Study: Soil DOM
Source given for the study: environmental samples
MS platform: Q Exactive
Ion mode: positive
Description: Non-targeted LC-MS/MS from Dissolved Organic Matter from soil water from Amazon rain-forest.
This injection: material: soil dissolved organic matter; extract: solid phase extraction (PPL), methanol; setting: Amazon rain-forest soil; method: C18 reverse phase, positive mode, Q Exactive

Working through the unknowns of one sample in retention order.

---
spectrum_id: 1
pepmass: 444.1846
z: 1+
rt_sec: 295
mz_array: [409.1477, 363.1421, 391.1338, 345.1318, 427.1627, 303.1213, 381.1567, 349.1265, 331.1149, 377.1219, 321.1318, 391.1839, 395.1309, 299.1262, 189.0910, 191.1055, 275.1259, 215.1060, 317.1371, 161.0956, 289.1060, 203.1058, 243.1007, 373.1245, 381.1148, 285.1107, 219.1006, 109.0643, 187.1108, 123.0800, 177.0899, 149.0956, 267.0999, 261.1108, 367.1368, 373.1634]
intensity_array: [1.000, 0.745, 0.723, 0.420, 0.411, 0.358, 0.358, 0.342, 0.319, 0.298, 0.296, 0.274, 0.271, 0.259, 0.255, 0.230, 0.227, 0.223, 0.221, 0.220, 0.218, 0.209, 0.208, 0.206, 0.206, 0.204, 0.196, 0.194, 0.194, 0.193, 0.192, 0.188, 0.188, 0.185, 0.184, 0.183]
ion: ["C20H25O9+ (H2O + NH3 lost)", "C19H23O7+ (CH7NO3 lost)", null, "C19H21O6+ (CH9NO4 lost)", null, "C17H19O5+", null, "C18H21O7+ (C2H9NO3 lost)", "C18H19O6+", "C19H21O8+ (CH9NO2 lost)", "C17H21O6+", null, "C19H23O9+ (CH7NO lost)", "C18H19O4+", "C12H13O2+", "C12H15O2+", "C16H19O4+", "C14H15O2+", "C18H21O5+", "C11H13O+", null, "C13H15O2+", "C15H15O3+", null, "C18H21O9+ (C2H9NO lost)", "C17H17O4+", "C13H15O3+", "C7H9O+", "C13H15O+", "C8H11O+", "C11H13O2+", "C10H13O+", "C17H15O3+", "C15H17O4+", "C18H23O8+ (C2H7NO2 lost)", null]
Result: C20H30NO10+; most likely C20H26O10 as [M+NH4]+. No structure assigned. This scan alone may not settle the call. Estimated probability 0.93.

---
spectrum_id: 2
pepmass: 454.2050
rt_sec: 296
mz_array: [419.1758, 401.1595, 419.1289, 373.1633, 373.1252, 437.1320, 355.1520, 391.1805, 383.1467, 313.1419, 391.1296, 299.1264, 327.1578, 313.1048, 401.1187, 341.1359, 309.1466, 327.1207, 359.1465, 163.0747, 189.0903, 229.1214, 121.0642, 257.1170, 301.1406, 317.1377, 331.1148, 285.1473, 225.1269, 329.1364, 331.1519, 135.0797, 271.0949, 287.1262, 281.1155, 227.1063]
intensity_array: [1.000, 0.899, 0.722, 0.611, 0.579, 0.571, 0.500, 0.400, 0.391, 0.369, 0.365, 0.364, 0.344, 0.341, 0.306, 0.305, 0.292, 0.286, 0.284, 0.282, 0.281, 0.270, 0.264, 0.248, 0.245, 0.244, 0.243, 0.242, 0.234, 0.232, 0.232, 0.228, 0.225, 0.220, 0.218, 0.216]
ion: [null, "C22H25O7+ (2 H2O + NH3 lost)", null, "C21H25O6+ (CH7NO3 lost)", "C20H21O7+ (C2H11NO2 lost)", null, "C21H23O5+ (CH9NO4 lost)", "C17H29NO9+•", "C22H23O6+ (H9NO3 lost)", "C19H21O4+", null, null, "C20H23O4+", null, null, "C20H21O5+", "C20H21O3+", "C19H19O5+", "C20H23O6+ (C2H9NO3 lost)", "C10H11O2+", "C12H13O2+", "C15H17O2+", "C8H9O+", "C16H17O3+", null, "C18H21O5+", null, "C18H21O3+", "C16H17O+", "C19H21O5+", "C19H23O5+", "C9H11O+", null, "C17H19O4+", null, "C15H15O2+"]
Result: The ion is C22H32NO9+. Estimated probability 0.97.

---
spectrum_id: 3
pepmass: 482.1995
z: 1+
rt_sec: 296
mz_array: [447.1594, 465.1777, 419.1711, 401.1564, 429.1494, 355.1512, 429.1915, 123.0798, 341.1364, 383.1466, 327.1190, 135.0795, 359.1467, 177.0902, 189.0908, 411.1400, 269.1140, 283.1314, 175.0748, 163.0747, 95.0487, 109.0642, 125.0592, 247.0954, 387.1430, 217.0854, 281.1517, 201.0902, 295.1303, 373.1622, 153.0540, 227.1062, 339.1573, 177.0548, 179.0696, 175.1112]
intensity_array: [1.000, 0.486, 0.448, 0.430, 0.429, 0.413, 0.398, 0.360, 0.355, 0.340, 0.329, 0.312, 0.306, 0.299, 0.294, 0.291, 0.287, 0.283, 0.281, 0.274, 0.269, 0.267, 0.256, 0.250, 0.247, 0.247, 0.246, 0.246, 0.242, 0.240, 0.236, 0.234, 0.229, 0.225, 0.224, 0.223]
ion: [null, null, null, "C22H25O7+ (CH7NO3 lost)", null, "C21H23O5+", null, "C8H11O+", "C20H21O5+", "C22H23O6+ (CH9NO4 lost)", null, "C9H11O+", "C20H23O6+", "C11H13O2+", "C12H13O2+", null, null, "C18H19O3+", "C11H11O2+", "C10H11O2+", "C6H7O+", "C7H9O+", "C7H9O2+", "C14H15O4+", "C21H23O7+ (C2H9NO3 lost)", "C13H13O3+", "C19H21O2+", "C13H13O2+", null, "C21H25O6+", "C8H9O3+", "C15H15O2+", "C21H23O4+", "C10H9O3+", "C10H11O3+", "C12H15O+"]
Result: C23H32NO10+; most likely C23H28O10 as [M+NH4]+. No structure assigned. This scan alone may not settle the call. Estimated probability 0.89.

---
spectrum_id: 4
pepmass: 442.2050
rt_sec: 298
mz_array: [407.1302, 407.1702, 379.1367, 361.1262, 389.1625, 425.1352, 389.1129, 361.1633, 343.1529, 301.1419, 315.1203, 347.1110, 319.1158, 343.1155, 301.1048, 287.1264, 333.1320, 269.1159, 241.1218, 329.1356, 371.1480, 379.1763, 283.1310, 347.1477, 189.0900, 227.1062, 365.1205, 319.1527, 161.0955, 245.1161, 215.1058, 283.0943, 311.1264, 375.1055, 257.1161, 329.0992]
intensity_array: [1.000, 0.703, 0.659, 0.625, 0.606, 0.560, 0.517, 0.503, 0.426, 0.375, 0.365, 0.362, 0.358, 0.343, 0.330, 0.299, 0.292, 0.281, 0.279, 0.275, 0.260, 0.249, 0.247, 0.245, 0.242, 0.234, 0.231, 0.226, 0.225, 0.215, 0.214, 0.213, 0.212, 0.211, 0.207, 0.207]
ion: [null, "C21H27O8+ (H2O + NH3 lost)", "C19H23O8+ (C2H9NO lost)", "C19H21O7+ (C2H11NO2 lost)", null, null, null, "C20H25O6+ (CH7NO3 lost)", "C20H23O5+ (CH9NO4 lost)", "C18H21O4+", "C18H19O5+", "C18H19O7+ (C3H13NO2 lost)", null, "C19H19O6+ (C2H13NO3 lost)", null, null, "C18H21O6+", null, "C16H17O2+", "C19H21O5+", "C21H23O6+ (H9NO3 lost)", null, "C18H19O3+", "C19H23O6+ (C2H9NO3 lost)", "C12H13O2+", "C15H15O2+", "C18H21O8+ (C3H11NO lost)", "C18H23O5+", "C11H13O+", "C15H17O3+", "C14H15O2+", null, "C19H19O4+", null, null, "C18H17O6+"]
Result: C21H32NO9+; most likely C21H28O9 as [M+NH4]+. No structure assigned. Estimated probability 0.88.

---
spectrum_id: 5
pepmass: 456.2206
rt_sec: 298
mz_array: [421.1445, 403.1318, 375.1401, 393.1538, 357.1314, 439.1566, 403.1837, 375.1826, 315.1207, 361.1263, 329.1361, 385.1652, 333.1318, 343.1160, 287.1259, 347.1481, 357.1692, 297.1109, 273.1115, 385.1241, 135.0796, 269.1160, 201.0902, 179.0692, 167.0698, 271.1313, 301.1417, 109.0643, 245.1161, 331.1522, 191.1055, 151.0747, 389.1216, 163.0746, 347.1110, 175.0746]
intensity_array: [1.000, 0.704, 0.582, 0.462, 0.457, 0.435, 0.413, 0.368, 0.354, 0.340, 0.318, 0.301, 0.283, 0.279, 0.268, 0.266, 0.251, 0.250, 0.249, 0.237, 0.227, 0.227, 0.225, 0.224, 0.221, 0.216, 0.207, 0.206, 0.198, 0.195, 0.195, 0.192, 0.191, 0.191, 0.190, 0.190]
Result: Reads as calcium adduct ion (CaC16H38N3O9+). Estimated probability 0.58.

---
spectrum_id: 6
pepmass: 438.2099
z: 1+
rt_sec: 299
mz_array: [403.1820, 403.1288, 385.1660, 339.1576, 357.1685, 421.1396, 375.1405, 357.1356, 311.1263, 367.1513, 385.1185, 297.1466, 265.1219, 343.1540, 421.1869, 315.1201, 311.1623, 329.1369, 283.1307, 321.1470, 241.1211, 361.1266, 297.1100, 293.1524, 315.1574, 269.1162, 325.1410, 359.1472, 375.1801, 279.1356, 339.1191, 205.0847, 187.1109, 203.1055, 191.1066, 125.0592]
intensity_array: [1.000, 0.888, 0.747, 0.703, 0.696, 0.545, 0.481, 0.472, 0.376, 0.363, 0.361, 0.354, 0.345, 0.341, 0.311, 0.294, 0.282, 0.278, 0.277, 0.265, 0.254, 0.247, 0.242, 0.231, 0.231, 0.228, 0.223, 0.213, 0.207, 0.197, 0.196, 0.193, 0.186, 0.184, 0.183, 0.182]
ion: [null, null, null, "C21H23O4+ (CH9NO4 lost)", "C21H25O5+ (CH7NO3 lost)", null, null, null, "C19H19O4+", "C22H23O5+ (H9NO3 lost)", null, "C19H21O3+", null, "C20H23O5+ (C2H9NO3 lost)", null, null, "C20H23O3+", "C19H21O5+", null, "C21H21O3+", "C16H17O2+", "C19H21O7+ (C3H11NO lost)", null, "C20H21O2+", "C19H23O4+", null, "C20H21O4+", "C20H23O6+ (C2H9NO2 lost)", "C21H27O6+ (CH5NO2 lost)", "C19H19O2+", null, "C12H13O3+", "C13H15O+", "C13H15O2+", "C12H15O2+", "C7H9O2+"]
Result: C22H32NO8+; most likely C22H28O8 as [M+NH4]+. No structure assigned. Estimated probability 0.87.

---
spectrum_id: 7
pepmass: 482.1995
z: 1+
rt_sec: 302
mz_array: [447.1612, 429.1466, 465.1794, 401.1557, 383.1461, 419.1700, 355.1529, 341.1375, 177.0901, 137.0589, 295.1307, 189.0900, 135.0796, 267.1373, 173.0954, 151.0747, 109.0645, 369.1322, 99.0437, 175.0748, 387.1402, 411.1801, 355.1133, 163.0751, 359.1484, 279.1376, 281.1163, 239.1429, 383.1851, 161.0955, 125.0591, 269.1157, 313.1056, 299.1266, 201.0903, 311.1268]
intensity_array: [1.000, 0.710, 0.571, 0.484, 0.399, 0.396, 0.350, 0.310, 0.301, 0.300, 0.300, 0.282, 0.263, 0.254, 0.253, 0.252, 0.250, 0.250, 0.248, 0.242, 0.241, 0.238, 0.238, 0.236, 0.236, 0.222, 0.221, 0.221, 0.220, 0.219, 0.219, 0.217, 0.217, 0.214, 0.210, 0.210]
ion: ["C23H27O9+ (H2O + NH3 lost)", null, null, null, "C22H23O6+ (CH9NO4 lost)", "C22H27O8+ (CH5NO2 lost)", "C21H23O5+", "C20H21O5+", "C11H13O2+", "C8H9O2+", null, "C12H13O2+", "C9H11O+", "C18H19O2+", "C12H13O+", "C9H11O2+", "C7H9O+", "C21H21O6+", "C5H7O2+", "C11H11O2+", null, null, null, "C10H11O2+", "C20H23O6+", null, null, "C17H19O+", null, "C11H13O+", "C7H9O2+", "C17H17O3+", null, "C18H19O4+", "C13H13O2+", null]
Result: C23H32NO10+; most likely C23H28O10 as [M+NH4]+. No structure assigned. Estimated probability 0.88.

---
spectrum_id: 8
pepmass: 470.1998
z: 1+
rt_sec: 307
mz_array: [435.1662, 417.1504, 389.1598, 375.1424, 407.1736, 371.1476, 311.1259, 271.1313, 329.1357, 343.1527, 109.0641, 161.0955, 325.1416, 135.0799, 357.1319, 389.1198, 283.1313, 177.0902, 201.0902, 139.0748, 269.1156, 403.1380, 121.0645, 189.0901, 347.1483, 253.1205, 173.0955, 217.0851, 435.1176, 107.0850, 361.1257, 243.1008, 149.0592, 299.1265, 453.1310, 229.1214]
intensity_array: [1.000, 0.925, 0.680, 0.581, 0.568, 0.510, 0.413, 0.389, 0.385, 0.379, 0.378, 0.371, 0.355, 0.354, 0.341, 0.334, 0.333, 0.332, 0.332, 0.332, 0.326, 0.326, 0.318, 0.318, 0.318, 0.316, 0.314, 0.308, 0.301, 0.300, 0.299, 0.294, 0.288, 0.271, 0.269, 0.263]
ion: [null, null, null, "C20H23O7+ (C2H9NO3 lost)", null, "C21H23O6+ (CH9NO4 lost)", "C19H19O4+", "C17H19O3+", "C19H21O5+", "C20H23O5+", "C7H9O+", "C11H13O+", "C20H21O4+", "C9H11O+", "C20H21O6+", "C20H21O8+ (C2H11NO2 lost)", null, "C11H13O2+", "C13H13O2+", "C8H11O2+", null, "C21H23O8+ (CH9NO2 lost)", "C8H9O+", "C12H13O2+", "C19H23O6+", "C17H17O2+", "C12H13O+", "C13H13O3+", null, "C8H11+", "C19H21O7+", "C15H15O3+", "C9H9O2+", null, null, "C15H17O2+"]
Result: C22H32NO10+; most likely C22H28O10 as [M+NH4]+. No structure assigned. Estimated probability 0.88.

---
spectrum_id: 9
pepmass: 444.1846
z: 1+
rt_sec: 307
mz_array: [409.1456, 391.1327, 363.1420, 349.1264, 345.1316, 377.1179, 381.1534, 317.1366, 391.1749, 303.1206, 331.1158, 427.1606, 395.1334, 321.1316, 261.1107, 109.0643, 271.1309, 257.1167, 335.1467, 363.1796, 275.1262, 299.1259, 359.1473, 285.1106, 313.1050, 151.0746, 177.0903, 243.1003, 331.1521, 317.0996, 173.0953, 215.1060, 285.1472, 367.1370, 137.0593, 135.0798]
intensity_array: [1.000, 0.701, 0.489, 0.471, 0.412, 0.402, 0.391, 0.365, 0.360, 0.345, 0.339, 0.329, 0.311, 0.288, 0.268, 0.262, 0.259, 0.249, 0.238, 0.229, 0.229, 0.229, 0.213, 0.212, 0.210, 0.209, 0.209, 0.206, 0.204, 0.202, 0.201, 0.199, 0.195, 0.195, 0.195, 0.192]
ion: [null, null, "C19H23O7+ (CH7NO3 lost)", "C18H21O7+ (C2H9NO3 lost)", "C19H21O6+ (CH9NO4 lost)", null, "C19H25O8+ (CH5NO2 lost)", "C18H21O5+", null, "C17H19O5+", "C18H19O6+", null, "C19H23O9+ (CH7NO lost)", "C17H21O6+", "C15H17O4+", "C7H9O+", "C17H19O3+", null, "C18H23O6+", null, "C16H19O4+", "C18H19O4+", null, "C17H17O4+", "C18H17O5+", "C9H11O2+", "C11H13O2+", "C15H15O3+", "C19H23O5+", "C17H17O6+", "C12H13O+", "C14H15O2+", "C18H21O3+", "C18H23O8+ (C2H7NO2 lost)", "C8H9O2+", "C9H11O+"]
Result: C20H30NO10+; most likely C20H26O10 as [M+NH4]+. No structure assigned. Estimated probability 0.95.

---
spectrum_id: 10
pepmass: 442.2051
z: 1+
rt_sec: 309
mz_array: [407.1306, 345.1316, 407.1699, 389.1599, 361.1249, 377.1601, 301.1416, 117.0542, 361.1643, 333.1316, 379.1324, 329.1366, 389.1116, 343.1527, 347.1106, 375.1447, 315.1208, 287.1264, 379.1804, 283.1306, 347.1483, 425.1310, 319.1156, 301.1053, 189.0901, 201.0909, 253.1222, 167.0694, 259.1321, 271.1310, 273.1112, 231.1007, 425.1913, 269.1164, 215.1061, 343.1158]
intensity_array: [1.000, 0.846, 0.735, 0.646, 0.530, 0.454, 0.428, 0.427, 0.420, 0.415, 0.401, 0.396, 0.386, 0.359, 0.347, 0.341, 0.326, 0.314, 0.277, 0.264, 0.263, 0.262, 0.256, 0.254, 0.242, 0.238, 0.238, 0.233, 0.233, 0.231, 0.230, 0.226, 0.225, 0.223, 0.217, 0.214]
ion: [null, "C19H21O6+ (C2H11NO3 lost)", "C21H27O8+ (H2O + NH3 lost)", null, null, null, "C18H21O4+", "C5H9O3+", "C20H25O6+ (CH7NO3 lost)", "C18H21O6+", null, "C19H21O5+", null, "C20H23O5+ (CH9NO4 lost)", "C18H19O7+ (C3H13NO2 lost)", null, "C18H19O5+", null, null, "C18H19O3+", "C19H23O6+ (C2H9NO3 lost)", null, null, null, "C12H13O2+", "C13H13O2+", null, "C9H11O3+", "C16H19O3+", null, null, "C14H15O3+", null, null, "C14H15O2+", "C19H19O6+ (C2H13NO3 lost)"]
Result: The ion is C21H32NO9+. Estimated probability 0.99.

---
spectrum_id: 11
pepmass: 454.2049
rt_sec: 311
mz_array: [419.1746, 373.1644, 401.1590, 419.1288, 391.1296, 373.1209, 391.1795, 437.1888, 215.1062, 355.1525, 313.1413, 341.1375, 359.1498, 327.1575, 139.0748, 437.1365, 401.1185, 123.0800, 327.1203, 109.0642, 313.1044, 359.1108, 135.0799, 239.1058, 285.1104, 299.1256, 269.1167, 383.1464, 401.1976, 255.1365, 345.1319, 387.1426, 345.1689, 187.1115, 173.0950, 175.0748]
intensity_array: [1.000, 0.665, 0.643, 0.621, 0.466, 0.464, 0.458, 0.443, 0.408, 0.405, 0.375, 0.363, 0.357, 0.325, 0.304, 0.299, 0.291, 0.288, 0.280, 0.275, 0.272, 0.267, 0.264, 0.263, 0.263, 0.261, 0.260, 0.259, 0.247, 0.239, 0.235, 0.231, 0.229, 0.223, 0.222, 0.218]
ion: [null, "C21H25O6+ (CH7NO3 lost)", "C22H25O7+ (2 H2O + NH3 lost)", null, null, null, null, null, "C14H15O2+", "C21H23O5+ (CH9NO4 lost)", "C19H21O4+", "C20H21O5+", null, "C20H23O4+", "C8H11O2+", null, null, "C8H11O+", "C19H19O5+", "C7H9O+", null, "C19H19O7+ (C3H13NO2 lost)", "C9H11O+", "C16H15O2+", null, null, null, "C22H23O6+ (H9NO3 lost)", null, "C17H19O2+", "C19H21O6+", "C21H23O7+ (CH9NO2 lost)", "C20H25O5+", "C13H15O+", "C12H13O+", "C11H11O2+"]
Result: C22H32NO9+; most likely C22H28O9 as [M+NH4]+. No structure assigned. Class: Prenol lipids. Estimated probability 0.92.

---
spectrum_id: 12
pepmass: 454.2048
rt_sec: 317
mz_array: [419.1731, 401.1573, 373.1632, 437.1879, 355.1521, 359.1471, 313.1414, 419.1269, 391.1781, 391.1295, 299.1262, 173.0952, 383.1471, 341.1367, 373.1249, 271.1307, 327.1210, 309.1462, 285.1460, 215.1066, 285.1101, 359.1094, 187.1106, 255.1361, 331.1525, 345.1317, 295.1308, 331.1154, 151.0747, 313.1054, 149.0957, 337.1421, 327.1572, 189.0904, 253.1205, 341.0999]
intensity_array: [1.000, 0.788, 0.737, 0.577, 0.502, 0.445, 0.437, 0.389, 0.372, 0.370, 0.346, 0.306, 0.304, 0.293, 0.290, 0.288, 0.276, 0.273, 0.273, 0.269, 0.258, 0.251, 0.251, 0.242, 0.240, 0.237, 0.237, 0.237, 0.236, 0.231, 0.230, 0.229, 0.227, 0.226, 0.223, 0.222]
ion: [null, "C22H25O7+ (2 H2O + NH3 lost)", "C21H25O6+ (CH7NO3 lost)", null, "C21H23O5+ (CH9NO4 lost)", "C20H23O6+ (C2H9NO3 lost)", "C19H21O4+", null, null, null, null, "C12H13O+", "C22H23O6+ (H9NO3 lost)", "C20H21O5+", "C20H21O7+ (C2H11NO2 lost)", "C17H19O3+", "C19H19O5+", "C20H21O3+", null, "C14H15O2+", null, "C19H19O7+ (C3H13NO2 lost)", "C13H15O+", "C17H19O2+", "C19H23O5+", "C19H21O6+", "C19H19O3+", null, "C9H11O2+", null, "C10H13O+", "C21H21O4+", "C20H23O4+", "C12H13O2+", null, "C19H17O6+"]
Result: C22H32NO9+; most likely C22H28O9 as [M+NH4]+. No structure assigned. Class: Prenol lipids. Estimated probability 0.93.

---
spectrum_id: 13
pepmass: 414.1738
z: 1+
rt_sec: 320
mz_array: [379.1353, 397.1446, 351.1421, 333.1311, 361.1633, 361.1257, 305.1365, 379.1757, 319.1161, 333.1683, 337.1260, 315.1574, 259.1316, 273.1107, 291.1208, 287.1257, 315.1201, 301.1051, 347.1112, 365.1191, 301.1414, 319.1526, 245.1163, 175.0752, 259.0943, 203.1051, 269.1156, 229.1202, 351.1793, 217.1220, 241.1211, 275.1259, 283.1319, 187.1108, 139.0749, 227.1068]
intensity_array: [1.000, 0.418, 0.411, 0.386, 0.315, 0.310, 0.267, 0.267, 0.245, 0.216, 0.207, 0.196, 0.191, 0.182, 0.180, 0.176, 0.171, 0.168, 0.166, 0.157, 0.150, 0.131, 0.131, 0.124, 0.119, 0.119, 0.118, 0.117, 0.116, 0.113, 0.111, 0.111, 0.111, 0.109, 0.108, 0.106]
ion: [null, null, "C18H23O7+ (CH5NO2 lost)", "C18H21O6+ (CH7NO3 lost)", null, "C19H21O7+ (2 H2O + NH3 lost)", "C17H21O5+", null, "C17H19O6+ (C2H9NO3 lost)", null, "C17H21O7+ (C2H7NO2 lost)", null, "C16H19O3+", "C16H17O4+", "C16H19O5+", "C17H19O4+", "C18H19O5+ (CH9NO4 lost)", "C17H17O5+", "C18H19O7+ (CH9NO2 lost)", null, "C18H21O4+", "C18H23O5+ (CH5NO4 lost)", "C15H17O3+", "C11H11O2+", null, "C13H15O2+", "C17H17O3+", null, null, "C14H17O2+", "C16H17O2+", "C16H19O4+", "C18H19O3+", "C13H15O+", "C8H11O2+", null]
Result: C19H28NO9+; most likely C19H24O9 as [M+NH4]+. No structure assigned. Estimated probability 0.97.

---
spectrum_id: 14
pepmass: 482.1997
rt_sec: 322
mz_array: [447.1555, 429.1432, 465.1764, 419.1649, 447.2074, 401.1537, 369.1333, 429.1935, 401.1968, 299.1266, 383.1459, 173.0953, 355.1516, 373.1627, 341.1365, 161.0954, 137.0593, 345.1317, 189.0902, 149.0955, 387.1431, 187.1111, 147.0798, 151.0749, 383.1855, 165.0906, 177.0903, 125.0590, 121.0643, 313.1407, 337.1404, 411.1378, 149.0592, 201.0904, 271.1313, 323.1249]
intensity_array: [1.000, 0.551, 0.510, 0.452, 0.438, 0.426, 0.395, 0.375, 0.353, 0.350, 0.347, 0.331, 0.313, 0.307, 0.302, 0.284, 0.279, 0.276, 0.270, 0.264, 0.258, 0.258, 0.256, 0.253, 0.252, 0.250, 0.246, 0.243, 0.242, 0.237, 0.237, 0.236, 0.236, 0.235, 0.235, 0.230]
ion: [null, null, null, null, null, null, "C21H21O6+", null, null, "C18H19O4+", "C22H23O6+ (CH9NO4 lost)", "C12H13O+", "C21H23O5+", "C21H25O6+", "C20H21O5+", "C11H13O+", "C8H9O2+", "C19H21O6+", "C12H13O2+", "C10H13O+", "C21H23O7+ (C2H9NO3 lost)", "C13H15O+", "C10H11O+", "C9H11O2+", null, "C10H13O2+", "C11H13O2+", "C7H9O2+", "C8H9O+", "C19H21O4+", null, null, "C9H9O2+", "C13H13O2+", "C17H19O3+", null]
Result: C23H32NO10+; most likely C23H28O10 as [M+NH4]+. No structure assigned. Estimated probability 0.83.

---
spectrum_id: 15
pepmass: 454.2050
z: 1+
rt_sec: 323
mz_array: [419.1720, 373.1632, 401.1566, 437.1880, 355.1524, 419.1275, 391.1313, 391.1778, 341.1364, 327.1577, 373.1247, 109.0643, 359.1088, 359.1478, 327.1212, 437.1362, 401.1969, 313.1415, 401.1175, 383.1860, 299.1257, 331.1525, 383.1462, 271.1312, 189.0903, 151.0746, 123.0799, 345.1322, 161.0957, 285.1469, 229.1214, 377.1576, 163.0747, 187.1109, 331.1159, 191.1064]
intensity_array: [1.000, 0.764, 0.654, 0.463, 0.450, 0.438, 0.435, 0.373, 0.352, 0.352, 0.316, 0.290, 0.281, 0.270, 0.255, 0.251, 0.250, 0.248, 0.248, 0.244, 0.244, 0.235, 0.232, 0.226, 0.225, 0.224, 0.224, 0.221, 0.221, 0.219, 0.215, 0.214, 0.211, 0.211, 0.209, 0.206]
ion: [null, "C21H25O6+ (CH7NO3 lost)", "C22H25O7+ (2 H2O + NH3 lost)", null, "C21H23O5+ (CH9NO4 lost)", null, null, null, "C20H21O5+", "C20H23O4+", null, "C7H9O+", null, "C20H23O6+ (C2H9NO3 lost)", "C19H19O5+", null, null, "C19H21O4+", null, null, null, "C19H23O5+", "C22H23O6+ (H9NO3 lost)", "C17H19O3+", "C12H13O2+", "C9H11O2+", "C8H11O+", "C19H21O6+", "C11H13O+", "C18H21O3+", "C15H17O2+", "C20H25O7+ (C2H7NO2 lost)", "C10H11O2+", "C13H15O+", null, "C12H15O2+"]
Result: C22H32NO9+; most likely C22H28O9 as [M+NH4]+. No structure assigned. This scan alone may not settle the call. Estimated probability 0.91.
